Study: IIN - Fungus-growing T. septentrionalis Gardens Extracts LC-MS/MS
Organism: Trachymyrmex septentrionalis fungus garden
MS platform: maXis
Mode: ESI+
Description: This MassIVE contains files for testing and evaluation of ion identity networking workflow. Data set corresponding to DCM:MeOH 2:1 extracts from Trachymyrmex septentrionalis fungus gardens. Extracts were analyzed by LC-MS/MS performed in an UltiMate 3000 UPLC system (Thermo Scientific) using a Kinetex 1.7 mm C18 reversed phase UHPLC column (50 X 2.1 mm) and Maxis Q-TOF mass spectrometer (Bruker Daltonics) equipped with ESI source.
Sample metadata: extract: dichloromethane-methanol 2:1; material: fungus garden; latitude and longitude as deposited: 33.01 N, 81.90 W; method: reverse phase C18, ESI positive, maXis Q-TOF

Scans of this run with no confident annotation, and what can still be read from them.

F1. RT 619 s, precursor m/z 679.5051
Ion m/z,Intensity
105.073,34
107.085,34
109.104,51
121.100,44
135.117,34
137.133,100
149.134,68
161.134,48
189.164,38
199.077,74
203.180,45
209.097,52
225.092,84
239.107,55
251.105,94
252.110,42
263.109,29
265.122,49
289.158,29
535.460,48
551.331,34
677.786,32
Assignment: Low-mass fragments fit 161.134 C12H17+, 137.133 C10H17+, 135.117 C10H15+. No confident formula. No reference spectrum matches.

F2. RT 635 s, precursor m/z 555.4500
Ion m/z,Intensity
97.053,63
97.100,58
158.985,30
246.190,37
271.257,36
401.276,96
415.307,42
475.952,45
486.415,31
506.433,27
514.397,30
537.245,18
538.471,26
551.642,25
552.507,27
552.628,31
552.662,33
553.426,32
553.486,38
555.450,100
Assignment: Ion formula probably C31H65NaO4P+. This scan alone may not settle the call. Some main peaks are unassigned, so the spectrum may be mixed.

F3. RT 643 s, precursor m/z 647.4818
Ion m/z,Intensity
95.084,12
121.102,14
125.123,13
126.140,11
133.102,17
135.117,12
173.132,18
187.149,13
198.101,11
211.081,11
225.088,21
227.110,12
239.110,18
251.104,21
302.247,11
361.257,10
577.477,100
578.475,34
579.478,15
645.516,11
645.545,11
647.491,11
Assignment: Low-mass fragments fit 135.117 C10H15+, 133.102 C10H13+, 121.102 C9H13+. No confident formula. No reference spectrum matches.

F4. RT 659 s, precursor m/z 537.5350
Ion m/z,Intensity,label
254.247,8,C16H32NO+
255.238,5,
272.258,4,C16H34NO2+
281.295,8,C18H37N2+
282.281,100,C18H36NO+
283.285,14,
299.311,16,
310.306,4,
327.351,4,
363.788,5,
Assignment: Tentatively N-[2-(hexadecanoylamino)ethyl]hexadecanamide, CCCCCCCCCCCCCCCC(=O)NCCNC(=O)CCCCCCCCCCCCCCC or a related isomer (C34H68N2O2, [M+H]+). Estimated probability 0.52.
Possible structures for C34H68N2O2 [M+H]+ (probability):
  N-[2-(hexadecanoylamino)ethyl]hexadecanamide, CCCCCCCCCCCCCCCC(=O)NCCNC(=O)CCCCCCCCCCCCCCC (40%)
  none of these (60%)

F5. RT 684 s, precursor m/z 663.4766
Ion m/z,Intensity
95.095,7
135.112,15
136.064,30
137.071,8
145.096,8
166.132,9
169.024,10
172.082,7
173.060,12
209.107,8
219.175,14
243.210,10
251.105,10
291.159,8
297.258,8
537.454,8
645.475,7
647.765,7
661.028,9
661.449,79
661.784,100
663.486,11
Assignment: Low-mass fragments fit 169.024 C6H5N2O4+, 145.096 C6H13N2O2+. No confident formula. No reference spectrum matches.

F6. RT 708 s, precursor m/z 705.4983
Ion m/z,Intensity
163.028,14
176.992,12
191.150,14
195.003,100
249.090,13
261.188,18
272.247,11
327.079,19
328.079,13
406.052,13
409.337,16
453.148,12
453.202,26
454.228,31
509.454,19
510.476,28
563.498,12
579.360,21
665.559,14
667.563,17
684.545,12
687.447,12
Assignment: Ion formula probably C45H70O4P+. This scan alone may not settle the call. Some main peaks are unassigned, so the spectrum may be mixed.

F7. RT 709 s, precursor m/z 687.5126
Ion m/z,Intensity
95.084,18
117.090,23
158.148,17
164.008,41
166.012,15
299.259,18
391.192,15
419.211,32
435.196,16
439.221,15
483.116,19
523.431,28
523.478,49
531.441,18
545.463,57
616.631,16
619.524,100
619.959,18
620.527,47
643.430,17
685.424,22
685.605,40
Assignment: Likely inorganic or metal-containing ion. This scan alone may not settle the call. Estimated probability 0.78.

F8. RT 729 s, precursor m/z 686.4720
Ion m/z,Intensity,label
95.086,11,C7H11+
109.101,11,C8H13+
120.965,26,
123.117,8,C9H15+
135.115,14,
138.142,7,
164.007,100,C2H8NNaO4P+
259.109,7,
292.273,7,
339.295,7,
377.183,10,
495.436,10,
523.464,47,
524.473,31,
545.450,80,C33H62NaO4+
546.447,17,
547.457,18,
549.488,10,
620.918,8,
643.432,21,C33H65NaO8P+ (loss of C2H5N)
644.431,8,C32H64NNaO8P+ (loss of C3H6)
686.468,24,C35H70NNaO8P+ (precursor)
Assignment: Likely formula C35H70NO8P ([M+Na]+, ion C35H70NNaO8P+). Class: Glycerophospholipids. Estimated probability 0.93.

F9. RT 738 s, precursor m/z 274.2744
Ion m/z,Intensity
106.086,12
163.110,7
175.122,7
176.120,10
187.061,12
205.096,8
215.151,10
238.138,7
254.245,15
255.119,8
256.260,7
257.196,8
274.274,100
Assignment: Likely formula C16H35NO2 ([M+H]+, ion C16H36NO2+).

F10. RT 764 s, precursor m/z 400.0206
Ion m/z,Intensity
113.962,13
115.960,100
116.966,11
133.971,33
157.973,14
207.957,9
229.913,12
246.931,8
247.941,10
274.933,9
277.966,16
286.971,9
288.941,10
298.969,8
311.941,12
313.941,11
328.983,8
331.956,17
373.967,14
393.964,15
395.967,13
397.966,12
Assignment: No confident formula. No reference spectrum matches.
